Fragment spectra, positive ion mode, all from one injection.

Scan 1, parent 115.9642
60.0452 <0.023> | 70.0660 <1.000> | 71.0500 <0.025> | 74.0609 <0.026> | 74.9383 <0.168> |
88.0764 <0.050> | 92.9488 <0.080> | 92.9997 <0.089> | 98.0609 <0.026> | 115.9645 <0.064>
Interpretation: Likely nickel adduct ion: NiC2H4NO+. This scan alone may not settle the call. RT = 6.0 min

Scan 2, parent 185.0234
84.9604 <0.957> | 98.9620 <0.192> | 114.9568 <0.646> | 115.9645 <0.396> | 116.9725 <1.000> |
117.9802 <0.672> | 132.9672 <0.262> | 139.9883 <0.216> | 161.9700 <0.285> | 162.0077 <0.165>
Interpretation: Likely inorganic or metal-containing ion. RT = 6.1 min

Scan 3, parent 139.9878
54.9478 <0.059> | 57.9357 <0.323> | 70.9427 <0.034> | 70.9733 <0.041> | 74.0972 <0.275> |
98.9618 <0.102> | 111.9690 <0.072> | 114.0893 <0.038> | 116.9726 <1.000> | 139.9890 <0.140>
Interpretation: Likely inorganic or metal-containing ion. RT = 6.0 min

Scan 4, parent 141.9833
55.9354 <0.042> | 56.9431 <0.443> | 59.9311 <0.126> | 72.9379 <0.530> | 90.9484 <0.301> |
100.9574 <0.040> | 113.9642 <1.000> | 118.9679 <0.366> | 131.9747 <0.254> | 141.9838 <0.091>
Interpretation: Likely inorganic or metal-containing ion. RT = 6.0 min

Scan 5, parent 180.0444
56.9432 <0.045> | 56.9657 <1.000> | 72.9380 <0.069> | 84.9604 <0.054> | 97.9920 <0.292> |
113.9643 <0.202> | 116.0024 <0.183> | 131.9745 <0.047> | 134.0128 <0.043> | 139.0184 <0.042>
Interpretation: Likely calcium adduct ion: CaC6H10N3O+. RT = 6.1 min

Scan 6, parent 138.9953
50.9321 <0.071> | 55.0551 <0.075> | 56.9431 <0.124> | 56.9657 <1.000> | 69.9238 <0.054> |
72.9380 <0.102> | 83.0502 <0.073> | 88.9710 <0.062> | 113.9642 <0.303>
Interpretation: Likely inorganic or metal-containing ion. RT = 6.0 min

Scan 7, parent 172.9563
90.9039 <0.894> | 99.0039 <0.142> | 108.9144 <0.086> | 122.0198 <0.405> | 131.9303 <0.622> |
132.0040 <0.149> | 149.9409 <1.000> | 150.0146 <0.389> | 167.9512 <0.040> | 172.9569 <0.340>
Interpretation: Likely inorganic or metal-containing ion. RT = 6.0 min

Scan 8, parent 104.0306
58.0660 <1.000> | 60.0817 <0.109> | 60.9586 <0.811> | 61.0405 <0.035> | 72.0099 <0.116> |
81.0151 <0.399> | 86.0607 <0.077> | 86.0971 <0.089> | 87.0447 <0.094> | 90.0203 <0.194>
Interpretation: Not annotated. RT = 6.0 min

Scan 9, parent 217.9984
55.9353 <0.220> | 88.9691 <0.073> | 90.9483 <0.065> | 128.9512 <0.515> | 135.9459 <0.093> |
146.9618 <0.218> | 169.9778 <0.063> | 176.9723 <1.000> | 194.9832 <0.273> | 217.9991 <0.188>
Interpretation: Likely inorganic or metal-containing ion. RT = 6.1 min

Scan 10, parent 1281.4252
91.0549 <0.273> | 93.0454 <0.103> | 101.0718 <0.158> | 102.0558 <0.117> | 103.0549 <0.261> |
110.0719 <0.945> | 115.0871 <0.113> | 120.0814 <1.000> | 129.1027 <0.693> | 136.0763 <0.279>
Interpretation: Fragments with one fitting formula: 136.0763 C8H10NO+, 129.1027 C6H13N2O+, 120.0814 C8H10N+, 115.0871 C5H11N2O+, 110.0719 C5H8N3+, 103.0549 C8H7+, 102.0558 C4H8NO2+, 101.0718 C4H9N2O+, 93.0454 C5H5N2+, 91.0549 C7H7+. Commonly read as 136.0763 (tyrosine immonium), 120.0814 (phenylalanine immonium), 110.0719 (histidine immonium), though other structures fit. RT = 6.0 min

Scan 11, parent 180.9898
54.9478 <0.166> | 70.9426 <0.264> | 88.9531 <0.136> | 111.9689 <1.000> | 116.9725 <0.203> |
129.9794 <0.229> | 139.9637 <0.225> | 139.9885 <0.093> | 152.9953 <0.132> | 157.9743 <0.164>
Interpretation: Likely inorganic or metal-containing ion. RT = 6.1 min

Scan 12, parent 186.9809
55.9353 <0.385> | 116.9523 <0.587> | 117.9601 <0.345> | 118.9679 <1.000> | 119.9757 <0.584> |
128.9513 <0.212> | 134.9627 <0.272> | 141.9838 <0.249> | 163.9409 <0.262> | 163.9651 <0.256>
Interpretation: Likely inorganic or metal-containing ion. RT = 6.0 min

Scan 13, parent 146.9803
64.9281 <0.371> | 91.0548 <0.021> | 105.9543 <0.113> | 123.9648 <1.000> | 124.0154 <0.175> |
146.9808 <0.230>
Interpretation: Likely inorganic or metal-containing ion. RT = 6.1 min

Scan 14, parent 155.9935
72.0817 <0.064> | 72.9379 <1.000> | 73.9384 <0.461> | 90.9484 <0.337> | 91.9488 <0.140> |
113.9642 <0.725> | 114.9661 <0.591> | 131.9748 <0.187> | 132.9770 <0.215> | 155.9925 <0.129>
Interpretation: Likely inorganic or metal-containing ion. RT = 6.1 min

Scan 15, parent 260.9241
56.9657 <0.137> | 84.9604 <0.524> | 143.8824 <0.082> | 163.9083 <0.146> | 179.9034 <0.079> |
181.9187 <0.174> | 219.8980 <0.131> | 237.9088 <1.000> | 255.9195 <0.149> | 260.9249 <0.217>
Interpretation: Likely inorganic or metal-containing ion. RT = 6.1 min

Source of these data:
Organism or sample type: Mus musculus
Mass spectrometer: Q Exactive Plus
Preparation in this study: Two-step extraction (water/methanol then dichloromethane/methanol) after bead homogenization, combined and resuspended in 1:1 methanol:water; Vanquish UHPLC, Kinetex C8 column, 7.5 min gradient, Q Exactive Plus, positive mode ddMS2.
Sample metadata: extract: methanol-water then dichloromethane-methanol; health: healthy; method: C8 reverse phase, positive polarity, ddMS2, Q Exactive Plus; material: lung tissue; treatment: uninfected control; latitude and longitude as deposited: 35.19 N, 97.44 W
Title: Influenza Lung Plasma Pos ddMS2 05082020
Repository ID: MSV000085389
